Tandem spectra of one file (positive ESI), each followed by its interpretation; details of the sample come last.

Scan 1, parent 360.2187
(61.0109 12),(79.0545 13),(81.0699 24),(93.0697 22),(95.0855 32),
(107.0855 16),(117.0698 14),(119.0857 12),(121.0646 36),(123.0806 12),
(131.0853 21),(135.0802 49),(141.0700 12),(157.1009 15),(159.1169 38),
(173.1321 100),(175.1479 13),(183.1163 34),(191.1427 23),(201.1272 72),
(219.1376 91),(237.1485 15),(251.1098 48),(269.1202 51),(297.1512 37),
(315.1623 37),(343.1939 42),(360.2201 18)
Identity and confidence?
Low-mass fragments fit 173.1321 C13H17+, 159.1169 C12H15+, 157.1009 C12H13+, 141.0700 C11H9+, 135.0802 C9H11O+, 131.0853 C10H11+, 123.0806 C8H11O+, 121.0646 C8H9O+, 119.0857 C9H11+, 117.0698 C9H9+, 107.0855 C8H11+, 95.0855 C7H11+, 93.0697 C7H9+, 81.0699 C6H9+, 79.0545 C6H7+. Retention 276 s.

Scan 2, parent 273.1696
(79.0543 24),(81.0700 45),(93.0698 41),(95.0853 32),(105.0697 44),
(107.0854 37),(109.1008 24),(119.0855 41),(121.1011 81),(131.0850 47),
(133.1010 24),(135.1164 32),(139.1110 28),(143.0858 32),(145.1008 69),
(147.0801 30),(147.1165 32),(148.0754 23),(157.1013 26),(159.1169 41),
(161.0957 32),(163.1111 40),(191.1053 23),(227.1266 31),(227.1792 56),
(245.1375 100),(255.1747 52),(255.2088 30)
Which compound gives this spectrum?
Ion C14H25O5+, likely [M+H]+ of C14H24O5; structure open. Retention 277 s.
Peak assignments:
  79.0543: C6H7+ (C8H18O5 lost)
  81.0700: C6H9+ (C8H16O5 lost)
  93.0698: C7H9+ (C7H16O5 lost)
  95.0853: C7H11+ (C7H14O5 lost)
  105.0697: C8H9+ (C6H16O5 lost)
  107.0854: C8H11+ (C6H14O5 lost)
  109.1008: C8H13+ (C6H12O5 lost)
  119.0855: C9H11+ (C5H14O5 lost)
  131.0850: C10H11+ (C4H14O5 lost)
  133.1010: C10H13+ (C4H12O5 lost)
  135.1164: C10H15+ (C4H10O5 lost)
  139.1110: C9H15O+ (C5H10O4 lost)
  143.0858: C11H11+ (C3H14O5 lost)
  145.1008: C11H13+ (C3H12O5 lost)
  147.0801: C10H11O+ (C4H14O4 lost)
  147.1165: C11H15+ (C3H10O5 lost)
  157.1013: C12H13+ (C2H12O5 lost)
  159.1169: C12H15+ (C2H10O5 lost)
  161.0957: C11H13O+ (C3H12O4 lost)
  163.1111: C11H15O+ (C3H10O4 lost)
  245.1375: C12H21O5+ (C2H4 lost)

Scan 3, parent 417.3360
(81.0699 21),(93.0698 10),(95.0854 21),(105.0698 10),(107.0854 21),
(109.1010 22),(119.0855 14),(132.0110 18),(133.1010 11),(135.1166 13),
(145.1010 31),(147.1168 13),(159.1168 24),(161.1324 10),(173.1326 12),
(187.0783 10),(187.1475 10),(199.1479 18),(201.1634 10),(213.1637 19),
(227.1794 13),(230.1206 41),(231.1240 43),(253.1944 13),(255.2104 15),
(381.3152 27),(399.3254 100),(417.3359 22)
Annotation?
Ion C27H45O3+, likely [M+H-2H2O]+ of C27H48O5; structure open. Class: Steroids and steroid derivatives. Retention 278 s.
Peak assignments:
  81.0699: C6H9+
  93.0698: C7H9+
  95.0854: C7H11+
  105.0698: C8H9+
  107.0854: C8H11+
  109.1010: C8H13+
  119.0855: C9H11+
  133.1010: C10H13+
  135.1166: C10H15+
  145.1010: C11H13+
  147.1168: C11H15+
  159.1168: C12H15+
  161.1324: C12H17+
  173.1326: C13H17+
  187.1475: C14H19+
  199.1479: C15H19+
  201.1634: C15H21+
  213.1637: C16H21+
  227.1794: C17H23+ (C10H22O3 lost)
  255.2104: C19H27+ (C8H18O3 lost)
  381.3152: C27H41O+ (2 H2O lost)
  399.3254: C27H43O2+ (H2O lost)
  417.3359: C27H45O3+ (precursor)
Candidates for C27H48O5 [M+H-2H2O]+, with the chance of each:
  CC(CO)CC(O)CC(C)C1CCC2C3C(O)CC4CC(O)CCC4(C)C3CC(O)C12C 0.06
  Latimerol, CC(CCCC(CO)CO)C1CCC2C3C(O)CC4CC(O)CCC4(C)C3CC(O)C12C 0.05
  5beta-Bufol, CC(CCCC(C)(O)CO)C1CCC2C3C(O)CC4CC(O)CCC4(C)C3CC(O)C12C 0.04
  none of these 0.85

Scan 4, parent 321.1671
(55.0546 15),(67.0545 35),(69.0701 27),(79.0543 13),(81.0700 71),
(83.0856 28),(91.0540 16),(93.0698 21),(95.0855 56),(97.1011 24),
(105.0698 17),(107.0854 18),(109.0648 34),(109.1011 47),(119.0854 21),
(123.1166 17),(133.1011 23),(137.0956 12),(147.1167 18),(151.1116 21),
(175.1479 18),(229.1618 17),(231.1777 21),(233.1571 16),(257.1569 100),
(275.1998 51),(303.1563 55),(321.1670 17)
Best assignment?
Tentative composition C16H26NaO5+. This ion alone may not settle the call. Retention 280 s.
Peak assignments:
  55.0546: C4H7+
  67.0545: C5H7+
  69.0701: C5H9+
  79.0543: C6H7+
  81.0700: C6H9+
  83.0856: C6H11+
  91.0540: C7H7+
  93.0698: C7H9+
  95.0855: C7H11+
  97.1011: C7H13+
  105.0698: C8H9+
  107.0854: C8H11+
  109.0648: C7H9O+
  109.1011: C8H13+
  119.0854: C9H11+
  123.1166: C9H15+ (C7H11NaO5 lost)
  133.1011: C10H13+ (C6H13NaO5 lost)
  137.0956: C9H13O+ (C7H13NaO4 lost)
  147.1167: C11H15+ (C5H11NaO5 lost)
  151.1116: C10H15O+ (C6H11NaO4 lost)
  175.1479: C13H19+ (C3H7NaO5 lost)
  303.1563: C16H24NaO4+ (H2O lost)
  321.1670: C16H26NaO5+ (precursor)

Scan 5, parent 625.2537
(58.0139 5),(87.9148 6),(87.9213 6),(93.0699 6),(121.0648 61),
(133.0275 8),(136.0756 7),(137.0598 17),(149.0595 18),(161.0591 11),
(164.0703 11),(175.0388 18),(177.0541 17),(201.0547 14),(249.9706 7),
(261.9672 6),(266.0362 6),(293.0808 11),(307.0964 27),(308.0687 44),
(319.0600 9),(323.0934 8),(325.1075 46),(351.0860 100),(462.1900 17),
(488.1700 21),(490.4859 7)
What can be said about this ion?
Likely Grossamide or its isomer, COc1cc(C2Oc3c(OC)cc(C=CC(=O)NCCc4ccc(O)cc4)cc3C2C(=O)NCCc2ccc(O)cc2)ccc1O or a close isomer (C36H36N2O8, [M+H]+). Class: 2-arylbenzofuran flavonoids. Retention 281 s.
Peak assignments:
  93.0699: C7H9+
  121.0648: C8H9O+
  133.0275: C8H5O2+
  136.0756: C8H10NO+
  137.0598: C8H9O2+
  149.0595: C9H9O2+
  161.0591: C10H9O2+
  164.0703: C9H10NO2+
  175.0388: C10H7O3+
  177.0541: C10H9O3+
  201.0547: C12H9O3+
  293.0808: C18H13O4+
  307.0964: C19H15O4+
  308.0687: C18H12O5+•
  319.0600: C19H11O5+
  325.1075: C19H17O5+
  351.0860: C20H15O6+
  462.1900: C27H28NO6+ (C9H9NO2 lost)
  488.1700: C28H26NO7+ (C8H11NO lost)
Candidates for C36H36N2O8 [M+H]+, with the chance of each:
  Grossamide or its isomer, COc1cc(C2Oc3c(OC)cc(C=CC(=O)NCCc4ccc(O)cc4)cc3C2C(=O)NCCc2ccc(O)cc2)ccc1O 0.36
  COc1cc(C=C(C(=O)NCCc2ccc(O)cc2)C(=Cc2ccc(O)c(OC)c2)C(=O)NCCc2ccc(O)cc2)ccc1O 0.05
  COc1cc(O)cc(C2Oc3c(OC)cc(C=CC(=O)NCCc4ccc(O)cc4)cc3C2C(=O)NCCc2ccc(O)cc2)c1 0.03
  none of these 0.56

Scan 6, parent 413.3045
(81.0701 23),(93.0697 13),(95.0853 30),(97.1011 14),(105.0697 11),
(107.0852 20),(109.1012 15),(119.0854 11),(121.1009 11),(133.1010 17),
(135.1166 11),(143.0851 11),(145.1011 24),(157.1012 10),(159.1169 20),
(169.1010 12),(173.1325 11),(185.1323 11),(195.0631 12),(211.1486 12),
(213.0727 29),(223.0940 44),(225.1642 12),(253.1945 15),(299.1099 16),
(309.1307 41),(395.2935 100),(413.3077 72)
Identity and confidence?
Mass differences fit H2O to 395.2935. Low-mass fragments fit 173.1325 C13H17+, 169.1010 C13H13+, 159.1169 C12H15+, 157.1012 C12H13+, 145.1011 C11H13+, 143.0851 C11H11+, 135.1166 C10H15+, 133.1010 C10H13+, 119.0854 C9H11+, 109.1012 C8H13+, 107.0852 C8H11+, 105.0697 C8H9+, 97.1011 C7H13+, 95.0853 C7H11+, 93.0697 C7H9+, 81.0701 C6H9+. Retention 284 s.

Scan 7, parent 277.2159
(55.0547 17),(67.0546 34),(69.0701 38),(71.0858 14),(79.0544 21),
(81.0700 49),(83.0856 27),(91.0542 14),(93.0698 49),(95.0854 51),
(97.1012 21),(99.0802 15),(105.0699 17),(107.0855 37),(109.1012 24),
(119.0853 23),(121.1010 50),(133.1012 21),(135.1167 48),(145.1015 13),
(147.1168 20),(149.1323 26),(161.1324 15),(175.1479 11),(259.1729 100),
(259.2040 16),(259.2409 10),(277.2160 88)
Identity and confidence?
Ion formula C18H29O2+; adduct and structure open. Retention 286 s.
Peak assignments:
  55.0547: C4H7+
  67.0546: C5H7+
  69.0701: C5H9+
  71.0858: C5H11+
  79.0544: C6H7+ (C12H22O2 lost)
  81.0700: C6H9+ (C12H20O2 lost)
  83.0856: C6H11+ (C12H18O2 lost)
  91.0542: C7H7+ (C11H22O2 lost)
  93.0698: C7H9+ (C11H20O2 lost)
  95.0854: C7H11+ (C11H18O2 lost)
  97.1012: C7H13+ (C11H16O2 lost)
  99.0802: C6H11O+ (C12H18O lost)
  105.0699: C8H9+ (C10H20O2 lost)
  107.0855: C8H11+ (C10H18O2 lost)
  109.1012: C8H13+ (C10H16O2 lost)
  119.0853: C9H11+ (C9H18O2 lost)
  133.1012: C10H13+ (C8H16O2 lost)
  135.1167: C10H15+ (C8H14O2 lost)
  145.1015: C11H13+ (C7H16O2 lost)
  147.1168: C11H15+ (C7H14O2 lost)
  149.1323: C11H17+ (C7H12O2 lost)
  161.1324: C12H17+ (C6H12O2 lost)
  175.1479: C13H19+ (C5H10O2 lost)
  277.2160: C18H29O2+ (precursor)

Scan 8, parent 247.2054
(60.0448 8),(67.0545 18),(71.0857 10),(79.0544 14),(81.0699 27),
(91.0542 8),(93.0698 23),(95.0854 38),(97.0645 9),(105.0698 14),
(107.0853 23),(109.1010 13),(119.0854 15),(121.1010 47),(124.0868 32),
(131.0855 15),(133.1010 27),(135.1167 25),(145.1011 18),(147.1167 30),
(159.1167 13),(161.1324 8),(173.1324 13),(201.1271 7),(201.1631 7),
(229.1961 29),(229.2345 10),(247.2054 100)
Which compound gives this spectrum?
Ion formula C17H27O+; adduct and structure open. Retention 286 s.
Peak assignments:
  67.0545: C5H7+ (C12H20O lost)
  71.0857: C5H11+ (C12H16O lost)
  79.0544: C6H7+ (C11H20O lost)
  81.0699: C6H9+ (C11H18O lost)
  91.0542: C7H7+ (C10H20O lost)
  93.0698: C7H9+ (C10H18O lost)
  95.0854: C7H11+ (C10H16O lost)
  97.0645: C6H9O+ (C11H18 lost)
  105.0698: C8H9+ (C9H18O lost)
  107.0853: C8H11+ (C9H16O lost)
  109.1010: C8H13+ (C9H14O lost)
  119.0854: C9H11+ (C8H16O lost)
  131.0855: C10H11+ (C7H16O lost)
  133.1010: C10H13+ (C7H14O lost)
  135.1167: C10H15+ (C7H12O lost)
  145.1011: C11H13+ (C6H14O lost)
  147.1167: C11H15+ (C6H12O lost)
  159.1167: C12H15+ (C5H12O lost)
  161.1324: C12H17+ (C5H10O lost)
  173.1324: C13H17+ (C4H10O lost)
  201.1631: C15H21+ (C2H6O lost)
  247.2054: C17H27O+ (precursor)

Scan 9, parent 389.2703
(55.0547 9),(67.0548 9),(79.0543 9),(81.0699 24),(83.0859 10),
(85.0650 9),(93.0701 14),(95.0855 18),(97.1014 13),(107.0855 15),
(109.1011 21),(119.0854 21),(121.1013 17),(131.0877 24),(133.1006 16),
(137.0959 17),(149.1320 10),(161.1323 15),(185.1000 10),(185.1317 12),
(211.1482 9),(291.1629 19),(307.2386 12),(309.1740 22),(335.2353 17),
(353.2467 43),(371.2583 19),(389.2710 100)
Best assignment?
Low-mass fragments fit 161.1323 C12H17+, 149.1320 C11H17+, 137.0959 C9H13O+, 133.1006 C10H13+, 119.0854 C9H11+, 109.1011 C8H13+, 107.0855 C8H11+, 97.1014 C7H13+, 95.0855 C7H11+, 93.0701 C7H9+, 85.0650 C5H9O+, 83.0859 C6H11+, 81.0699 C6H9+, 79.0543 C6H7+, 55.0547 C4H7+. Retention 287 s.

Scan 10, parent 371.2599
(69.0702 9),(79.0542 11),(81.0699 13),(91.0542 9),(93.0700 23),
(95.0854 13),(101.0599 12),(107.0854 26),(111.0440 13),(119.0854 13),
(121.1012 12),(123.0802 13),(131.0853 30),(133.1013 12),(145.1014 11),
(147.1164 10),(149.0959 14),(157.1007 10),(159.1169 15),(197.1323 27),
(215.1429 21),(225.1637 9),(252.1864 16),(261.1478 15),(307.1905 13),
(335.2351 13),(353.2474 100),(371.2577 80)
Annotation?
Low-mass fragments fit 159.1169 C12H15+, 157.1007 C12H13+, 149.0959 C10H13O+, 147.1164 C11H15+, 145.1014 C11H13+, 133.1013 C10H13+, 131.0853 C10H11+, 123.0802 C8H11O+, 119.0854 C9H11+, 111.0440 C6H7O2+, 107.0854 C8H11+, 101.0599 C5H9O2+, 95.0854 C7H11+, 93.0700 C7H9+, 91.0542 C7H7+, 81.0699 C6H9+, 79.0542 C6H7+, 69.0702 C5H9+. Retention 287 s.

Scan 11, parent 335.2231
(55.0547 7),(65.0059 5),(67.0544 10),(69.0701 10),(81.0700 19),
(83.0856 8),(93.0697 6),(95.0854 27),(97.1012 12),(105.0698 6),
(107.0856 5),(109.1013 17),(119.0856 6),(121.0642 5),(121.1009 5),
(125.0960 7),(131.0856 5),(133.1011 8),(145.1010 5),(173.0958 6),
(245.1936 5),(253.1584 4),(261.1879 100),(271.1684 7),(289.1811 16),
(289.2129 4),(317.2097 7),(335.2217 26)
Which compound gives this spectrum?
Tentative composition C20H31O4+. Retention 287 s.

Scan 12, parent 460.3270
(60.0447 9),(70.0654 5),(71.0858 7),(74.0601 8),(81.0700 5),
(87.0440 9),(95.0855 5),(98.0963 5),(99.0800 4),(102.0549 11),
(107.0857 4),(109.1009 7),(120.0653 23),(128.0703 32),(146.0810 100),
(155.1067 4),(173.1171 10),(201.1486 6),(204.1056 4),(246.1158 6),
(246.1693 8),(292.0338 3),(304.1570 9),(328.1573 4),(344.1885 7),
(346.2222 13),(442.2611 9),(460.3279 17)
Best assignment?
Tentative formulas, best first: C24H46NO7+ (score 0.72, explains 84%). Assuming C24H46NO7+: fragments: 346.2222 C17H32NO6+, 246.1693 C12H24NO4+, 201.1486 C11H21O3+, 173.1171 C9H17O3+, 109.1009 C8H13+, 95.0855 C7H11+, 87.0440 C4H7O2+, 81.0700 C6H9+, 71.0858 C5H11+. Retention 288 s.

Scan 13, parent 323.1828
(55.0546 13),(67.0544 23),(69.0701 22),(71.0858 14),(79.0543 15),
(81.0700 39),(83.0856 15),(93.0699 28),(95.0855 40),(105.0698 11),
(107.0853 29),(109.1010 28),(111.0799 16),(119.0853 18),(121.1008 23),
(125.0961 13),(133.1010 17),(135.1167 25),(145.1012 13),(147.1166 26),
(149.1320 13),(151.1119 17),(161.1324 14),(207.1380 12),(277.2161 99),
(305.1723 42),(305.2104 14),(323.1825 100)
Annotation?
Tentative composition C16H28NaO5+. This ion alone may not settle the call. Retention 289 s.
Peak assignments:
  55.0546: C4H7+
  67.0544: C5H7+
  69.0701: C5H9+
  71.0858: C5H11+
  79.0543: C6H7+
  81.0700: C6H9+
  83.0856: C6H11+
  93.0699: C7H9+
  95.0855: C7H11+
  105.0698: C8H9+
  107.0853: C8H11+
  109.1010: C8H13+
  111.0799: C7H11O+
  119.0853: C9H11+
  125.0961: C8H13O+ (C8H15NaO4 lost)
  133.1010: C10H13+ (C6H15NaO5 lost)
  135.1167: C10H15+ (C6H13NaO5 lost)
  145.1012: C11H13+ (C5H15NaO5 lost)
  147.1166: C11H15+ (C5H13NaO5 lost)
  149.1320: C11H17+ (C5H11NaO5 lost)
  151.1119: C10H15O+ (C6H13NaO4 lost)
  161.1324: C12H17+ (C4H11NaO5 lost)
  207.1380: C13H19O2+ (C3H9NaO3 lost)
  305.1723: C16H26NaO4+ (H2O lost)
  323.1825: C16H28NaO5+ (precursor)

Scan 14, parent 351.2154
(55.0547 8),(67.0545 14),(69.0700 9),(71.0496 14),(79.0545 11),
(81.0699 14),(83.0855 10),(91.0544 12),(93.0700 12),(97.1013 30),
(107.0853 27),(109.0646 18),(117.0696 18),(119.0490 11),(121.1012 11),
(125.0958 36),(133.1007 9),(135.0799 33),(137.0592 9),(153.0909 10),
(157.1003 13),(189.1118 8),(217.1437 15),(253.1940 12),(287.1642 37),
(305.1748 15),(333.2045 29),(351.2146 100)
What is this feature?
Tentative composition C20H31O5+. Retention 290 s.
Peak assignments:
  55.0547: C4H7+
  67.0545: C5H7+
  69.0700: C5H9+
  71.0496: C4H7O+
  79.0545: C6H7+
  81.0699: C6H9+
  83.0855: C6H11+
  91.0544: C7H7+
  93.0700: C7H9+
  97.1013: C7H13+
  107.0853: C8H11+
  109.0646: C7H9O+
  117.0696: C9H9+
  119.0490: C8H7O+
  125.0958: C8H13O+
  133.1007: C10H13+
  135.0799: C9H11O+
  137.0592: C8H9O2+
  153.0909: C9H13O2+ (C11H18O3 lost)
  157.1003: C12H13+ (C8H18O5 lost)
  189.1118: C9H17O4+ (C11H14O lost)
  217.1437: C11H21O4+ (C9H10O lost)
  253.1940: C19H25+ (CH6O5 lost)
  287.1642: C18H23O3+ (C2H8O2 lost)
  305.1748: C18H25O4+ (C2H6O lost)
  351.2146: C20H31O5+ (precursor)

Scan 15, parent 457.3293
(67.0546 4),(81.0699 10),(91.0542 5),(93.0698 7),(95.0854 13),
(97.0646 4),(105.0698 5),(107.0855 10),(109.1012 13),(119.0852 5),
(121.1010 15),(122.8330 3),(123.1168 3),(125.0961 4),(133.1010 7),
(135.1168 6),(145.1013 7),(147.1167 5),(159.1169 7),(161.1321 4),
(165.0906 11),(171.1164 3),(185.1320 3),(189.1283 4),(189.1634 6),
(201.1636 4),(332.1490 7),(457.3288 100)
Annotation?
Tentative composition C29H45O4+. This scan alone may not settle the call. Retention 291 s.
Peak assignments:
  67.0546: C5H7+
  81.0699: C6H9+
  91.0542: C7H7+
  93.0698: C7H9+
  95.0854: C7H11+
  97.0646: C6H9O+
  105.0698: C8H9+
  107.0855: C8H11+
  109.1012: C8H13+
  119.0852: C9H11+
  123.1168: C9H15+
  125.0961: C8H13O+
  133.1010: C10H13+
  135.1168: C10H15+
  145.1013: C11H13+
  147.1167: C11H15+
  159.1169: C12H15+
  161.1321: C12H17+
  165.0906: C10H13O2+
  171.1164: C13H15+
  185.1320: C14H17+
  189.1634: C14H21+
  201.1636: C15H21+
  457.3288: C29H45O4+ (precursor)

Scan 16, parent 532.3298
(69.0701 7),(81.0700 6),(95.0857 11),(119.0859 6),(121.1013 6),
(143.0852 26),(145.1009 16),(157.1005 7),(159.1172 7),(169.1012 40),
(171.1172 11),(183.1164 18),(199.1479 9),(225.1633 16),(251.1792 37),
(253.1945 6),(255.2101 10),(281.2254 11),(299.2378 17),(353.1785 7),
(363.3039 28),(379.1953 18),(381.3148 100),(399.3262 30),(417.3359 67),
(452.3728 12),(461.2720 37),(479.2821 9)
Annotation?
Tentative composition C27H50NO7S+. Retention 293 s.

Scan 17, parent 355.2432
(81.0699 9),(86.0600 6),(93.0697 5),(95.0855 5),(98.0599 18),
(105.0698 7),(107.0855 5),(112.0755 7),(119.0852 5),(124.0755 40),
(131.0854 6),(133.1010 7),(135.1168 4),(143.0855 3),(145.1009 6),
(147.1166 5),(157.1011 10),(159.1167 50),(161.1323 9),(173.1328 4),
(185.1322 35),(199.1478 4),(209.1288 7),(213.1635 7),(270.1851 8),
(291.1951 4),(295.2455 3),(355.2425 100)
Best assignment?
Low-mass fragments fit 173.1328 C13H17+, 159.1167 C12H15+, 157.1011 C12H13+, 147.1166 C11H15+, 145.1009 C11H13+, 143.0855 C11H11+, 135.1168 C10H15+, 133.1010 C10H13+, 131.0854 C10H11+, 124.0755 C7H10NO+, 119.0852 C9H11+, 112.0755 C6H10NO+, 107.0855 C8H11+, 105.0698 C8H9+, 98.0599 C5H8NO+, 95.0855 C7H11+, 93.0697 C7H9+, 86.0600 C4H8NO+, 81.0699 C6H9+. Retention 294 s.

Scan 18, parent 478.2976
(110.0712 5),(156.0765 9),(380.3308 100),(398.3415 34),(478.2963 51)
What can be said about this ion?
Tentative composition C27H44NO4S+. This scan alone may not settle the call. Retention 295 s.
Peak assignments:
  380.3308: C27H42N+ (H2O4S lost)
  398.3415: C27H44NO+ (SO3 lost)
  478.2963: C27H44NO4S+ (precursor)

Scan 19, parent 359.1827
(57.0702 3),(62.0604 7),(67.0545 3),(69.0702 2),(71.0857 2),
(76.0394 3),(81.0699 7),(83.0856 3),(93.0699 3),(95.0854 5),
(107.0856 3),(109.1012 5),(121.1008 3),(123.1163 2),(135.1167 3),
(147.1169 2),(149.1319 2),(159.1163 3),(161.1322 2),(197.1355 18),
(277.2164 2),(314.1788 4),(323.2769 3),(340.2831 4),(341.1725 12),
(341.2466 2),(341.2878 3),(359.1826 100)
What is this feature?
Tentative composition C19H28NaO5+. Retention 297 s.
Peak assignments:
  57.0702: C4H9+
  67.0545: C5H7+
  69.0702: C5H9+
  71.0857: C5H11+
  81.0699: C6H9+
  83.0856: C6H11+
  93.0699: C7H9+
  95.0854: C7H11+
  107.0856: C8H11+
  109.1012: C8H13+
  123.1163: C9H15+
  135.1167: C10H15+
  147.1169: C11H15+
  149.1319: C11H17+
  159.1163: C12H15+
  161.1322: C12H17+ (C7H11NaO5 lost)
  341.1725: C19H26NaO4+ (H2O lost)
  359.1826: C19H28NaO5+ (precursor)

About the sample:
Source given for the study: environmental samples
Acquired on: Q Exactive
Sample: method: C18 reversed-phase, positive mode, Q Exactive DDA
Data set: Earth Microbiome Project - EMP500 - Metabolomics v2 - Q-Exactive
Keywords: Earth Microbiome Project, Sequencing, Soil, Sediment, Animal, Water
